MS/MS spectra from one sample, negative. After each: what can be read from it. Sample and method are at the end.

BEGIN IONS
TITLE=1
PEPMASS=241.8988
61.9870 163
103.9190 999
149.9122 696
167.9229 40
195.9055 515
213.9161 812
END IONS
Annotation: Reads as inorganic or metal-containing ion. Elutes at 612 s. Energy setting: 30.

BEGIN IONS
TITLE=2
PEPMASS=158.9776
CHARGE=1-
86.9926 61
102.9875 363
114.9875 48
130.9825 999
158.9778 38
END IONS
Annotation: Probably not a sample metabolite as such: magnesium adduct ion, MgC3H3O6-. Elutes at 612 s. Energy setting: 30.

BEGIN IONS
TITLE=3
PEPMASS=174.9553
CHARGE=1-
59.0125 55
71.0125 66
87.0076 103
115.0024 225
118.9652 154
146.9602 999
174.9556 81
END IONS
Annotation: Reads as inorganic or metal-containing ion. Elutes at 613 s. Energy setting: 30.

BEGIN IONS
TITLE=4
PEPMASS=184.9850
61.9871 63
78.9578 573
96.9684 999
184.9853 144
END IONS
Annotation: [M-H]- of C3H7O7P; best candidate, uncertain: 3-phosphoglyceric acid, O=C(O)C(O)COP(=O)(O)O. Elutes at 613 s. Energy setting: 30.
Possible structures for C3H7O7P [M-H]- (probability): 3-phosphoglyceric acid, O=C(O)C(O)COP(=O)(O)O: 0.51; 2-phosphoglyceric acid, O=C(O)C(CO)OP(=O)(O)O: 0.18; phosphono 2,3-dihydroxypropanoate, O=C(OP(=O)(O)O)C(O)CO: 0.09; other: 0.22

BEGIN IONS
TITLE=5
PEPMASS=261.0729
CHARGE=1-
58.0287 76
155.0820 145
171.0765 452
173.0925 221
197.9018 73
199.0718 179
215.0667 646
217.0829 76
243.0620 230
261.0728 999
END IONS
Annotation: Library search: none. Formula candidates: C7H18O8P- 0.14. Precursor loses CH2O2 to 215.0667. Fragments with one fitting formula: 58.0287 C2H4NO-. Elutes at 613 s. Energy setting: 30.

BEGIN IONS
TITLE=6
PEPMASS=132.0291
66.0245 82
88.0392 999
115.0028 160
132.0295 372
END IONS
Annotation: Ion C4H6NO4-, likely [M-H]- of C4H7NO4; structure open. This scan alone may not settle the call. Elutes at 614 s. Energy setting: 30.
Possible structures for C4H7NO4 [M-H]- (probability): Aspartic acid, NC(CC(=O)O)C(=O)O: 0.38; Iminodiacetic acid, O=C(O)CNCC(=O)O: 0.07; 2-hydroxypropanoylcarbamic acid, CC(O)C(=O)NC(=O)O: 0.03; other: 0.52

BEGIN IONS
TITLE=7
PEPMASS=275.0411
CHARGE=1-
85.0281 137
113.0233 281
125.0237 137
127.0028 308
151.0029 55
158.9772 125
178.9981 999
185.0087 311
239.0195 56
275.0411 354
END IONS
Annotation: Tentative composition C10H11O9-. Elutes at 614 s. Energy setting: 30.

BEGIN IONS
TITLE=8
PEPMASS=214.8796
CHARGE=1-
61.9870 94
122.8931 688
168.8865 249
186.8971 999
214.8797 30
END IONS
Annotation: Reads as inorganic or metal-containing ion. Elutes at 615 s. Energy setting: 30.

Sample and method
Organism: Arabidopsis thaliana
Acquired on: Thermo Q Exactive HF hybrid Orbitrap
Method: HILIC amide, negative mode
Material: plant tissue
Data set: Arabidopsis Nit1 knockout metabolomics
